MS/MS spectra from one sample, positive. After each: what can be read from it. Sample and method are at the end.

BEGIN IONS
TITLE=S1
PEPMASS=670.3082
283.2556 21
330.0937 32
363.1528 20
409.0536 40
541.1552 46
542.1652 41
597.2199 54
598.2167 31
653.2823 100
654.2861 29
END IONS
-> Losses from the precursor: NH3 to 653.2823. No confident formula. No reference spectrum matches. Elutes at 9.4 min.

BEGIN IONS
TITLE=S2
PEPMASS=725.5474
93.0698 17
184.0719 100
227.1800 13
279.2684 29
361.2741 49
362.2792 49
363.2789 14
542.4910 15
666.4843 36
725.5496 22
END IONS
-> By mass alone: 93.0698 C7H9+. No confident formula. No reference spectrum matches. Elutes at 9.5 min.

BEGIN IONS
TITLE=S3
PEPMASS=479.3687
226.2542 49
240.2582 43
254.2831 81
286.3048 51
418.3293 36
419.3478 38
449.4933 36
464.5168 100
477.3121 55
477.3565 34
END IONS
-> Losses from the precursor: C2H4O2 to 419.3478. No confident formula. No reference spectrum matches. Elutes at 9.6 min.

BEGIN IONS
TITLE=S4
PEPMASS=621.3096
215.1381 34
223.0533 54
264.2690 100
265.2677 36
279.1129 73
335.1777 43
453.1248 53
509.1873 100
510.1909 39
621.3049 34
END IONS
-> Ion C33H51O7P2+, likely [M+H]+ of C33H50O7P2; structure open. A better scan would help confirm this. Confidence 0.90. Elutes at 9.7 min.
Ranked candidates for C33H50O7P2 [M+H]+: CC(C)(C)c1ccc(OP2OCC3(CO2)COP(=O)(Oc2ccc(C(C)(C)C)cc2C(C)(C)C)OC3)c(C(C)(C)C)c1 (0.12); none of these (0.88)
Peak formulas, by exact mass: 621.3049 = precursor; 509.1873 = C25H35O7P2+; 453.1248 = C21H27O7P2+

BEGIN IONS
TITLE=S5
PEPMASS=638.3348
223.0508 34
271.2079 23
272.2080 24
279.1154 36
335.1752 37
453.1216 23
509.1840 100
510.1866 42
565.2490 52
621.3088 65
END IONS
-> Ion formula probably C33H54NO7P2+. Confidence 0.58. Elutes at 9.7 min.
Peak formulas, by exact mass: 621.3088 = C33H51O7P2+ (NH3 lost); 565.2490 = C29H43O7P2+ (C4H11N lost); 509.1840 = C25H35O7P2+; 453.1216 = C21H27O7P2+; 223.0508 = C11H12O3P+

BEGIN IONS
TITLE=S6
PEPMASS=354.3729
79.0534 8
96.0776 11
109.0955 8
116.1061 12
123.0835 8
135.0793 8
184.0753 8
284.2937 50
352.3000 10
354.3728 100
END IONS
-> Ion formula probably C23H48NO+. Elutes at 10.3 min.

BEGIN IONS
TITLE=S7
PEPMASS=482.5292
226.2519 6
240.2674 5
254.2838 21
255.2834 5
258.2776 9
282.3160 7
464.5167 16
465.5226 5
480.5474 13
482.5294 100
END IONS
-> Ion C32H68NO+, likely [M+H]+ of C32H67NO; structure open. A better scan would help confirm this. Confidence 0.78. Elutes at 10.4 min.
Ranked candidates for C32H67NO [M+H]+: N-hexadecylhexadecan-1-amine oxide, CCCCCCCCCCCCCCCC[NH+]([O-])CCCCCCCCCCCCCCCC (0.21); none of these (0.79)
Peak formulas, by exact mass: 482.5294 = precursor; 464.5167 = C32H66N+ (H2O lost); 282.3160 = C19H40N+; 258.2776 = C16H36NO+; 254.2838 = C17H36N+; 240.2674 = C16H34N+; 226.2519 = C15H32N+

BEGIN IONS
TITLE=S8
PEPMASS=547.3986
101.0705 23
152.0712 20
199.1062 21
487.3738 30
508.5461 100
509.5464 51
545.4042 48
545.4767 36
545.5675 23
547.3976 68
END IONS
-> By mass alone: 152.0712 C8H10NO2+, 101.0705 C4H9N2O+. No confident formula. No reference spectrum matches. Elutes at 10.4 min.

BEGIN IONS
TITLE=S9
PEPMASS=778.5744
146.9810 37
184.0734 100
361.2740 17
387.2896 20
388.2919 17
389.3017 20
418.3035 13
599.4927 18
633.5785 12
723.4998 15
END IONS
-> Ion formula probably C45H81NO7P+. A better scan would help confirm this. Elutes at 10.4 min.

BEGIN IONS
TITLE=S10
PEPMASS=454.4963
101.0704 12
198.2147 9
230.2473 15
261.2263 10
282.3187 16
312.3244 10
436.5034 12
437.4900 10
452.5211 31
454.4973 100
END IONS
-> Ion formula probably C30H64NO+. A better scan would help confirm this. Elutes at 10.5 min.

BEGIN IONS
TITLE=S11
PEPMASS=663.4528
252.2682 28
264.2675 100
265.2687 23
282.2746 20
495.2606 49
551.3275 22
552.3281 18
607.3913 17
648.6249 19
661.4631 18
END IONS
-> The ion is C42H64O4P+. A better scan would help confirm this. Much of the strong signal is not assigned to this ion. Elutes at 10.5 min.

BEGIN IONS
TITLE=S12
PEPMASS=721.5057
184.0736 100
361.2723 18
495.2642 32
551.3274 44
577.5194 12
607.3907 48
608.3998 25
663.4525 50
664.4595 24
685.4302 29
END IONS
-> Ion formula probably C44H70N2O4P+. This ion alone may not settle the call. Confidence 0.78. Elutes at 10.6 min.
Peak formulas, by exact mass: 664.4595 = C42H65O4P+•; 663.4525 = C42H64O4P+ (C2H6N2 lost); 607.3907 = C38H56O4P+; 577.5194 = C40H67NO+•; 551.3274 = C34H48O4P+; 495.2642 = C30H40O4P+; 184.0736 = C5H15NO4P+

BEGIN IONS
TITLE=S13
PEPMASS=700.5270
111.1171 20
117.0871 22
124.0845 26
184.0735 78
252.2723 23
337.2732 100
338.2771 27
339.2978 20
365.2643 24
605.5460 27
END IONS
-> Ion formula probably C39H75NO7P+. Elutes at 10.9 min.

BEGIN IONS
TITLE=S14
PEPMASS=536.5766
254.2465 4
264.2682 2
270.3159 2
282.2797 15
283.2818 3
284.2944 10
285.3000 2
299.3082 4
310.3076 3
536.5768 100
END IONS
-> Ion formula probably C36H74NO+. Confidence 0.85. Elutes at 11.0 min.
Ranked candidates for C36H73NO [M+H]+: N-octadecyloctadecanamide, CCCCCCCCCCCCCCCCCCNC(=O)CCCCCCCCCCCCCCCCC (0.38); N-octadecyloctadecan-1-imine oxide, CCCCCCCCCCCCCCCCCC=[N+]([O-])CCCCCCCCCCCCCCCCCC (0.16); 16-methyl-N-(16-methylheptadecyl)heptadecanamide, CC(C)CCCCCCCCCCCCCCCNC(=O)CCCCCCCCCCCCCCC(C)C (0.10); none of these (0.36)
Peak formulas, by exact mass: 536.5768 = precursor; 284.2944 = C18H38NO+; 282.2797 = C18H36NO+; 270.3159 = C18H40N+; 264.2682 = C18H34N+; 254.2465 = C16H32NO+

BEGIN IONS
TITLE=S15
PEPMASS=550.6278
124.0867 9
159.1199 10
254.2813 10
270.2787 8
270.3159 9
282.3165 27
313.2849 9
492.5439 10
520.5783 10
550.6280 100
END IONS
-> Ion formula probably C38H80N+. Elutes at 11.2 min.

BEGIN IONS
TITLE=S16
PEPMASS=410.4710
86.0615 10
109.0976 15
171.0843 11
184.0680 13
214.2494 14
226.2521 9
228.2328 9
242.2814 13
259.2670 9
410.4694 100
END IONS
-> Ion formula probably C28H60N+. A better scan would help confirm this. Elutes at 11.2 min.

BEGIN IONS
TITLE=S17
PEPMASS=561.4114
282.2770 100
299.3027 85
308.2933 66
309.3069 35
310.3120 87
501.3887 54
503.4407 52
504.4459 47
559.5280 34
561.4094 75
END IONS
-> Losses from the precursor: C2H4O2 to 501.3887. No confident formula. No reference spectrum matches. Elutes at 11.2 min.

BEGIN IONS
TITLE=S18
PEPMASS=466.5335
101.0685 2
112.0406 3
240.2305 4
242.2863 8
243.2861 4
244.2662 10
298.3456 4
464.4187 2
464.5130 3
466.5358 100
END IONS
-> Ion formula probably C32H68N+. Elutes at 11.3 min.

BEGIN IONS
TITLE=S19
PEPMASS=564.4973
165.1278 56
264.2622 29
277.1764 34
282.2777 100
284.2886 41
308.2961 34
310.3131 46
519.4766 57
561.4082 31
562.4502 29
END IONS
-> Losses from the precursor: CH3NO to 519.4766. By mass alone: 165.1278 C11H17O+. No confident formula. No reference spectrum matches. Elutes at 11.5 min.

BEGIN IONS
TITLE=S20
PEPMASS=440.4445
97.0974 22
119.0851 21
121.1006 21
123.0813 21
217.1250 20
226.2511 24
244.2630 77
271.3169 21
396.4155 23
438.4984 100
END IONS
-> Ion formula probably C28H58NO2+. A better scan would help confirm this. Much of the strong signal is not assigned to this ion. Elutes at 11.5 min.

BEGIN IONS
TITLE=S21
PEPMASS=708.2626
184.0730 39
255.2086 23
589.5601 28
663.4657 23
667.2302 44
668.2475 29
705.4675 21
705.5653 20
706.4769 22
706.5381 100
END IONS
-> No confident formula. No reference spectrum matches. Elutes at 11.6 min.

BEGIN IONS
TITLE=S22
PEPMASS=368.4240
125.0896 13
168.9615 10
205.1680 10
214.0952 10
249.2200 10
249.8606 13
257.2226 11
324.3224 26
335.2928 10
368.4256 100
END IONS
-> Ion formula probably C25H54N+. A better scan would help confirm this. Elutes at 11.6 min.

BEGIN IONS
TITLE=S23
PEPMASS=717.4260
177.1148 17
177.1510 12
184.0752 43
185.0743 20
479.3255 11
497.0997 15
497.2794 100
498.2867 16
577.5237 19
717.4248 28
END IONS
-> No confident formula. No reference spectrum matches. Elutes at 11.7 min.

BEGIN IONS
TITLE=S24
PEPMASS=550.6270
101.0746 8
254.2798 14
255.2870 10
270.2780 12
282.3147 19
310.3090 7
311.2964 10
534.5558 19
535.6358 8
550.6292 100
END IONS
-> Ion formula probably C38H80N+. A better scan would help confirm this. Elutes at 11.7 min.

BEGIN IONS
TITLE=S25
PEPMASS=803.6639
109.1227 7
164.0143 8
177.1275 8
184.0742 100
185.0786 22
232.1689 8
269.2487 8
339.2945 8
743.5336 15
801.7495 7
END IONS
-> Tentatively the lipid SM 40:1;O3 (C45H91N2O7P, [M+H]+). Confidence 0.58. Elutes at 11.7 min.
Peak formulas, by exact mass: 269.2487 = C17H33O2+; 232.1689 = C15H22NO+; 184.0742 = C5H15NO4P+; 177.1275 = C12H17O+

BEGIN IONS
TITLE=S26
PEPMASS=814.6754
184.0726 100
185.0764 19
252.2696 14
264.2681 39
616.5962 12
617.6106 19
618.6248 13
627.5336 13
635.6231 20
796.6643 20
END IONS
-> Losses from the precursor: H2O to 796.6643. No confident formula. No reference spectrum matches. Elutes at 11.7 min.

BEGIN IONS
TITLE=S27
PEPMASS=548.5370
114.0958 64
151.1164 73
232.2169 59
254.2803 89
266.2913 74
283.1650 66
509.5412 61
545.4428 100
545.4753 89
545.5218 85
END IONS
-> Ion formula probably C36H70NO2+. A better scan would help confirm this. Much of the strong signal is not assigned to this ion. Elutes at 12.1 min.

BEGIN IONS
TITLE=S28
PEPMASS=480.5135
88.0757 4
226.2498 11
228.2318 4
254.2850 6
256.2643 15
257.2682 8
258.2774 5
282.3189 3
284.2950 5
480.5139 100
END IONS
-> Ion formula probably C32H66NO+. Elutes at 12.2 min.

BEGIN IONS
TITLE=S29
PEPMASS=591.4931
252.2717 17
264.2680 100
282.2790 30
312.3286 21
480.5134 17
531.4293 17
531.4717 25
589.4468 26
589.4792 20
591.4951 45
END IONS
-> Losses from the precursor: C2H4O2 to 531.4717. No confident formula. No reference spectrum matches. Elutes at 12.5 min.

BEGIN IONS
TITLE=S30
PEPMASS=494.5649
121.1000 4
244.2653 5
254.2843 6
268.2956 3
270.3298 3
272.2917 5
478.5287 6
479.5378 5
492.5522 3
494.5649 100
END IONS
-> Ion formula probably C34H72N+. A better scan would help confirm this. Elutes at 12.9 min.

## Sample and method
Organism listed for the study: Pseudomonas aeruginosa group
Instrument: maXis
Study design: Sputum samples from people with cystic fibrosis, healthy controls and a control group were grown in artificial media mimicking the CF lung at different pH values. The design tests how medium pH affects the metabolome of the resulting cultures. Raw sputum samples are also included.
Material: sputum culture in artificial CF medium
Setting: pH 6
Health: cystic fibrosis
Dataset: WinCF pH Experiments
